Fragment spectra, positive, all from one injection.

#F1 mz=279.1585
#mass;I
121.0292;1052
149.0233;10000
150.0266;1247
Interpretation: Tentatively Dibutyl phthalate, CCCCOC(=O)c1ccccc1C(=O)OCCCC or a related isomer (C16H22O4, [M+H]+). Class: Benzene and substituted derivatives. Confidence 0.52. RT = 428 s.
Peak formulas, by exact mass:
  149.0233 C8H5O3+
  121.0292 C7H5O2+
Chance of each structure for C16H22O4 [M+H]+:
  Dibutyl phthalate, CCCCOC(=O)c1ccccc1C(=O)OCCCC (0.52)
  Diisobutyl phthalate, CC(C)COC(=O)c1ccccc1C(=O)OCC(C)C (0.15)
  MEHP, CCCCC(CC)COC(=O)c1ccccc1C(=O)O (0.03)
  other (0.30)

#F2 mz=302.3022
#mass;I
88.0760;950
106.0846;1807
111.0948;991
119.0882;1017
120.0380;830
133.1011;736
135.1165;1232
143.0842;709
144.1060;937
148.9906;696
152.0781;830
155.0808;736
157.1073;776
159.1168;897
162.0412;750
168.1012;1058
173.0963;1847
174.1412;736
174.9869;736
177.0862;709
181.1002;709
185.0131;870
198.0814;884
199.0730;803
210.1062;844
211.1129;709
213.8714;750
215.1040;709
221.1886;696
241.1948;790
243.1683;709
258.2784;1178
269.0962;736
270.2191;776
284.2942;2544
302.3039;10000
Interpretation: Tentative composition C18H40NO2+. This scan alone may not settle the call. RT = 357 s

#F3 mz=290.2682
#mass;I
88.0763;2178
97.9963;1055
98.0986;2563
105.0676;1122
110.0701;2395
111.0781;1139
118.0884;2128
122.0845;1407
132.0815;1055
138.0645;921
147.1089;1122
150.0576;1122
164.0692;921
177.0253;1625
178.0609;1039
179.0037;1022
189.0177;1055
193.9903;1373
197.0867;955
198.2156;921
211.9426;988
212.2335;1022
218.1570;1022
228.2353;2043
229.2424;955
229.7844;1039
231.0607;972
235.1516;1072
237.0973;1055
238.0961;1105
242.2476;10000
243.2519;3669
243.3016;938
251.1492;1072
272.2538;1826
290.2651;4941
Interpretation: Tentative composition C16H36NO3+. Much of the strong signal is not assigned to this ion. RT = 326 s

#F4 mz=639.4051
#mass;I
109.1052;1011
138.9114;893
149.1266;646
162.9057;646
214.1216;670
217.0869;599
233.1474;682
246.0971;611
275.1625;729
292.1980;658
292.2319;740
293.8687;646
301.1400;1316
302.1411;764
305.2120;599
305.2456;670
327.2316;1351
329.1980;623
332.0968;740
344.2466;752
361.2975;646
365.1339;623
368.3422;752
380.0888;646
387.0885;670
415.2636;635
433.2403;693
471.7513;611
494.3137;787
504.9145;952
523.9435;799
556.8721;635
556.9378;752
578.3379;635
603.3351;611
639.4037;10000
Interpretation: Tentative composition C33H60NaO10+. This ion alone may not settle the call. RT = 429 s

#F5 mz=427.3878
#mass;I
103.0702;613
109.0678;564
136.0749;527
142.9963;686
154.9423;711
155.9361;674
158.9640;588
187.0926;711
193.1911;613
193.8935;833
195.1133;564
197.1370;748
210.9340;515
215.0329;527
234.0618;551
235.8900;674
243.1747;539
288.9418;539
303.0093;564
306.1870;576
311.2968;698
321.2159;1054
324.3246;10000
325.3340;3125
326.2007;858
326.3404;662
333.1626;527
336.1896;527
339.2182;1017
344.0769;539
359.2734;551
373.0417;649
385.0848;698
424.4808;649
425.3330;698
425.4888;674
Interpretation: Small ions: 142.9963 C5H3O5+. Formula candidates: C25H51N2O3+, score 0.09. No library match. RT = 435 s

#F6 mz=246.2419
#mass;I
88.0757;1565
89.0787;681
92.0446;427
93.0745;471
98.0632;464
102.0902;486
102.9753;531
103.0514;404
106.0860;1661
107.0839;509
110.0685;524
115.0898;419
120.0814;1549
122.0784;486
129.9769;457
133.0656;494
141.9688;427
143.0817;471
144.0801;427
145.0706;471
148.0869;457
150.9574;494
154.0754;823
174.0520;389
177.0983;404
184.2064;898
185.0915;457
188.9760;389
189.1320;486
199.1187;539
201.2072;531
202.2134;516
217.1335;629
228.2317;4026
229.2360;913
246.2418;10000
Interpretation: Tentative composition C14H32NO2+. RT = 278 s

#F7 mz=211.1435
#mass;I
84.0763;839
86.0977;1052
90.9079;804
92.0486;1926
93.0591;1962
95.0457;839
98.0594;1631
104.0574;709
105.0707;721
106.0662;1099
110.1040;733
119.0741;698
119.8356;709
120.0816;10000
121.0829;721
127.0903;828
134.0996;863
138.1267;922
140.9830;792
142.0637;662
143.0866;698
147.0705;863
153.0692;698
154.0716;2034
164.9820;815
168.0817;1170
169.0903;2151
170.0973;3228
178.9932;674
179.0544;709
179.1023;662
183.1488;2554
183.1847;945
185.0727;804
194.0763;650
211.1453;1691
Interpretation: Tentative composition C11H19N2O2+. Confidence 0.81. RT = 429 s.
Peak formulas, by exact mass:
  211.1453 C11H19N2O2+ (precursor)
  183.1488 C10H19N2O+
  138.1267 C9H16N+
  120.0816 C8H10N+
  106.0662 C7H8N+
  105.0707 C8H9+
  98.0594 C5H8NO+
  92.0486 C6H6N+
  86.0977 C5H12N+

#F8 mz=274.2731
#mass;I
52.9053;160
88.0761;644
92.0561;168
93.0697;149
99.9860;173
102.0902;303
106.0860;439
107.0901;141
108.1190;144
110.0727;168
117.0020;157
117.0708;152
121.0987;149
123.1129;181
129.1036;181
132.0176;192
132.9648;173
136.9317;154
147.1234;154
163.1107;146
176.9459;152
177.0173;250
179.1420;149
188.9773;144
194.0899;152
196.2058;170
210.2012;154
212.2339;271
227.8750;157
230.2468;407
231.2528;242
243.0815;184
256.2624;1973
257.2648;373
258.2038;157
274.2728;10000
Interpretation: Tentative composition C16H36NO2+. Confidence 0.87. RT = 318 s.
Peak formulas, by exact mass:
  274.2728 C16H36NO2+ (precursor)
  256.2624 C16H34NO+
  230.2468 C14H32NO+
  196.2058 C13H26N+
  106.0860 C4H12NO2+
  102.0902 C5H12NO+
  93.0697 C7H9+
  88.0761 C4H10NO+
Chance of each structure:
  Palmitic acid, CCCCCCCCCCCCCCCC(=O)O as [M+NH4]+ (0.25)
  Lauryldiethanolamine, CCCCCCCCCCCCN(CCO)CCO as [M+H]+ (0.12)
  other (0.63)

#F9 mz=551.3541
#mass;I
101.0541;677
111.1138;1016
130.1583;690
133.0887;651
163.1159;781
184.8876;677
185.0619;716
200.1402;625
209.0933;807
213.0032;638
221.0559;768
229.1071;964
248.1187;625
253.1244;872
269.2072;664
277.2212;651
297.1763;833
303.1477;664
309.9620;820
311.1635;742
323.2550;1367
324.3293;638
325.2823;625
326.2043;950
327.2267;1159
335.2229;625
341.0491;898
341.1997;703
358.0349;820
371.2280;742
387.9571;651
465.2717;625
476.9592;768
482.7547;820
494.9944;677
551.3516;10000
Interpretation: Tentative composition C29H52NaO8+. This ion alone may not settle the call. RT = 433 s

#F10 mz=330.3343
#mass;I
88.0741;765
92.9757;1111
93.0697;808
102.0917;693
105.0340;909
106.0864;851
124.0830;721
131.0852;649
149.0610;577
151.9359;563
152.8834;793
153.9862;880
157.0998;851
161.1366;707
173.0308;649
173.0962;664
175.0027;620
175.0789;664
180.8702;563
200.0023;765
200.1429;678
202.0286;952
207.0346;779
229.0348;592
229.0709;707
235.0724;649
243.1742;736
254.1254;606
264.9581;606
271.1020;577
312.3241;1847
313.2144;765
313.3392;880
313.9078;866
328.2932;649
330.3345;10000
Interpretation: Tentative composition C20H44NO2+. This scan alone may not settle the call. RT = 399 s

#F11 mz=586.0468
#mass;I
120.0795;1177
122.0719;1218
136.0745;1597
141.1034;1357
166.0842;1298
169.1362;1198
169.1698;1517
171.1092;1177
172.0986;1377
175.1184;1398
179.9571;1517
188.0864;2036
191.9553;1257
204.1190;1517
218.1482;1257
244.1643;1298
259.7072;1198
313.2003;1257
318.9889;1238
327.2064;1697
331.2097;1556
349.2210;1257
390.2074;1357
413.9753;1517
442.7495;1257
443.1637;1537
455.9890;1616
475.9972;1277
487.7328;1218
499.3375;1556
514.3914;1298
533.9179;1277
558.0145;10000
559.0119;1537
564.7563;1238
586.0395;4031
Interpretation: Neutral losses: C2H4 to 558.0145. Small ions: 169.1698 C10H21N2+. Formula: undetermined. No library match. RT = 306 s

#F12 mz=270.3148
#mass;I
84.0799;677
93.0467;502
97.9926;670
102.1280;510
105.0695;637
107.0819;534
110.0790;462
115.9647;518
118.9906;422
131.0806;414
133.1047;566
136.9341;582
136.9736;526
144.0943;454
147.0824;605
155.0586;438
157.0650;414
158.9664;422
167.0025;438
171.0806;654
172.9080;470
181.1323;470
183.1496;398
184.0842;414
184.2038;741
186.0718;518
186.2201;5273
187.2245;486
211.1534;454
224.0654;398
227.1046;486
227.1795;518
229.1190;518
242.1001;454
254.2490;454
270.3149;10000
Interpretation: Tentative composition C18H40N+. RT = 373 s

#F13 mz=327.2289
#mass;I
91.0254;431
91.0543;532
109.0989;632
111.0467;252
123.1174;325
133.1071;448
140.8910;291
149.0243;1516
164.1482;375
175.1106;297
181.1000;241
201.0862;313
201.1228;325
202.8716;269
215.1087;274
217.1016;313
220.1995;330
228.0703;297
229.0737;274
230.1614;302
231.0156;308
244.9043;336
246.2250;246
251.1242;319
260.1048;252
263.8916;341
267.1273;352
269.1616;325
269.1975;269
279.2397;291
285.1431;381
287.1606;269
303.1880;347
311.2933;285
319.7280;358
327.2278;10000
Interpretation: Small ions: 123.1174 C9H15+. Formula: undetermined. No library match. RT = 423 s

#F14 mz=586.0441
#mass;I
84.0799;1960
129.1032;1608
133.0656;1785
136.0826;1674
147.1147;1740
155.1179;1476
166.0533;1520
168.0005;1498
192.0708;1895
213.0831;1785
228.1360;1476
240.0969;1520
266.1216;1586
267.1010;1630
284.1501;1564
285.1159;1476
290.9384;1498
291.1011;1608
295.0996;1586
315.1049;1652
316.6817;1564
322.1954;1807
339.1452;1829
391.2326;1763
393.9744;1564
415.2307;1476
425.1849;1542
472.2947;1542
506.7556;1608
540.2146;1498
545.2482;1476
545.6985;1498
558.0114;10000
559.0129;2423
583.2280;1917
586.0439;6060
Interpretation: Neutral losses: C2H4 to 558.0114. Small ions: 84.0799 C5H10N+. Often a marker: 84.0799 (lysine or pipecolate immonium); isomers are possible. Formula: undetermined. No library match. RT = 276 s

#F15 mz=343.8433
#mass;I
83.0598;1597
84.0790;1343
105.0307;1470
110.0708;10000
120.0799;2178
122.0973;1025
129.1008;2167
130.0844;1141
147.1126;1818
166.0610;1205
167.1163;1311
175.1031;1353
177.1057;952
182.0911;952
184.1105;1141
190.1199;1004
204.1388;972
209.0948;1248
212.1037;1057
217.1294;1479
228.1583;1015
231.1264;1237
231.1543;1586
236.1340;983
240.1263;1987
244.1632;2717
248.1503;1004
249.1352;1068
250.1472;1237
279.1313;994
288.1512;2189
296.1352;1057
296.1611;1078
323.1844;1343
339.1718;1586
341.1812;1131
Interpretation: Small ions: 122.0973 C8H12N+, 84.0790 C5H10N+. Formula: undetermined. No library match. RT = 249 s

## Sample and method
Source given for the study: environmental samples
MS platform: maXis
Preparation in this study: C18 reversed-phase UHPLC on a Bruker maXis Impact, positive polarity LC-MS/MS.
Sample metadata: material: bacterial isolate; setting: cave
Study: Cave Bacteria Metabolic Profiling
Repository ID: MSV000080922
